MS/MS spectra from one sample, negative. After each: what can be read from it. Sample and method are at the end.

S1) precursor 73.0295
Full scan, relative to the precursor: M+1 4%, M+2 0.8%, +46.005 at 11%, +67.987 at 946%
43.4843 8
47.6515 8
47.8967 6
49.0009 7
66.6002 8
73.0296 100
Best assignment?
Ion formula probably C3H5O2-. This scan alone may not settle the call. tR 10.1 min. Collision energy 77.

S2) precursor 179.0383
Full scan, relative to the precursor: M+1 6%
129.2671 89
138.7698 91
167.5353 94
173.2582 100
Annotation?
Ion formula probably C6H11O4S-. This scan alone may not settle the call. Some main peaks are unassigned, so the spectrum may be mixed. tR 10.1 min. Collision energy 77.

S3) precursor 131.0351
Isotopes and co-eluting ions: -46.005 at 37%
61.9886 32
70.5181 16
78.6330 16
87.0452 100 C4H7O2- (CO2 lost)
109.2498 18
131.0354 22 C5H7O4- precursor
Best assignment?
Ion formula C5H7O4-; adduct and structure open. tR 10.1 min. Collision energy 77.

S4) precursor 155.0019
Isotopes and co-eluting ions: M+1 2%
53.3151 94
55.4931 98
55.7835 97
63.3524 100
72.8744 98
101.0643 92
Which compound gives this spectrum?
Ion formula probably C3H7O5S-. This scan alone may not settle the call. Some main peaks are unassigned, so the spectrum may be mixed. tR 10.1 min. Collision energy 77.

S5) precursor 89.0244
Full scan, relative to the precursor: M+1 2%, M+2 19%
41.0656 8
43.0190 30 C2H3O- (CH2O2 lost)
45.4454 9
89.0245 100 C3H5O3- precursor
Best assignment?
Ion formula C3H5O3-; adduct and structure open. tR 10.1 min. Collision energy 77.

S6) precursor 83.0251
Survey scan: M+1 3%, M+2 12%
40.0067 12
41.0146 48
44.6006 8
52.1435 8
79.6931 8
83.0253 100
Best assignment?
Ion C3H3N2O-, likely [M-H]- of C3H4N2O; structure open. tR 10.1 min. Collision energy 77.
Chance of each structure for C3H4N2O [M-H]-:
  N-cyanoacetamide, CC(=O)NC#N: 45%
  not listed: 55%

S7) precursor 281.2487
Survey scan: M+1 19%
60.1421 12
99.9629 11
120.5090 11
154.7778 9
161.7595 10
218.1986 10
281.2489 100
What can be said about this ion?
Ion formula C18H33O2-; adduct and structure open. This scan alone may not settle the call. tR 10.1 min. Collision energy 77.

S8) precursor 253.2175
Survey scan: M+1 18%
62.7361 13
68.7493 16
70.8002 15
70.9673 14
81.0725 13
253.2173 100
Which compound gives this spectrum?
Ion formula C16H29O2-; adduct and structure open. This scan alone may not settle the call. tR 10.1 min. Collision energy 77.

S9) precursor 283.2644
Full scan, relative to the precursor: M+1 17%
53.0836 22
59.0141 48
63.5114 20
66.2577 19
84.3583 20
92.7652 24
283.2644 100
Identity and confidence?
Ion formula C18H35O2-; adduct and structure open. This scan alone may not settle the call. tR 10.1 min. Collision energy 77.

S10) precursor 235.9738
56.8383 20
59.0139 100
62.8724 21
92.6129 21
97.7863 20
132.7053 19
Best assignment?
Likely inorganic or metal-containing ion. This scan alone may not settle the call. tR 10.1 min. Collision energy 77.

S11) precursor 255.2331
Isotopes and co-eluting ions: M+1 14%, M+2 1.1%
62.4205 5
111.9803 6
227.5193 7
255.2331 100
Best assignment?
Ion formula C16H31O2-; adduct and structure open. This scan alone may not settle the call. tR 10.1 min. Collision energy 77.

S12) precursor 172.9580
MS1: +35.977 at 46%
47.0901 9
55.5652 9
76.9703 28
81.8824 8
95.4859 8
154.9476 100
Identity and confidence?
Likely inorganic or metal-containing ion. tR 10.1 min. Collision energy 77.

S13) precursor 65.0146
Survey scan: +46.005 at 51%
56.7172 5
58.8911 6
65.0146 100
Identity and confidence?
Ion formula C3HN2-; adduct and structure open. This scan alone may not settle the call. tR 10.1 min. Collision energy 77.

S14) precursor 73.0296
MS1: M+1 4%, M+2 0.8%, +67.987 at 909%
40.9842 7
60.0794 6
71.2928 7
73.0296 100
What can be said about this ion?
Ion formula C3H5O2-; adduct and structure open. This scan alone may not settle the call. tR 10.1 min. Collision energy 77.

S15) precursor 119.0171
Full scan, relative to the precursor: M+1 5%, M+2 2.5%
59.9673 7
60.9754 13 CHOS- (C3H6O lost)
76.9702 54 CHO2S- (C3H6 lost)
101.0067 5 C4H5OS- (H2O lost)
119.0171 100 C4H7O2S- precursor
What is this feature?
Ion formula probably C4H7O2S-. tR 10.1 min. Collision energy 77.

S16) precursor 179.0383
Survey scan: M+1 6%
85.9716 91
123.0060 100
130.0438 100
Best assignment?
Ion formula C6H11O4S-; adduct and structure open. This scan alone may not settle the call. Some main peaks are unassigned, so the spectrum may be mixed. tR 10.1 min. Collision energy 77.

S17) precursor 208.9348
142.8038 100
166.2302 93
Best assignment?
Ion formula probably C2H6ClO5S2-. This ion alone may not settle the call. Some main peaks are unassigned, so the spectrum may be mixed. tR 10.1 min. Collision energy 77.

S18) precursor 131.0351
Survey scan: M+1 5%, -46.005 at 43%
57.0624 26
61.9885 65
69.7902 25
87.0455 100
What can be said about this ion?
Ion formula probably C5H7O4-. Some main peaks are unassigned, so the spectrum may be mixed. tR 10.1 min. Collision energy 77.

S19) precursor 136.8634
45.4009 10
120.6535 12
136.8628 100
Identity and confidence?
Likely inorganic or metal-containing ion. This scan alone may not settle the call. The spectrum may be mixed. tR 10.1 min. Collision energy 77.

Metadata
MS platform: Thermo Orbitrap Exploris 240
Run type: blank
This injection: material: Bacterial cells
Study: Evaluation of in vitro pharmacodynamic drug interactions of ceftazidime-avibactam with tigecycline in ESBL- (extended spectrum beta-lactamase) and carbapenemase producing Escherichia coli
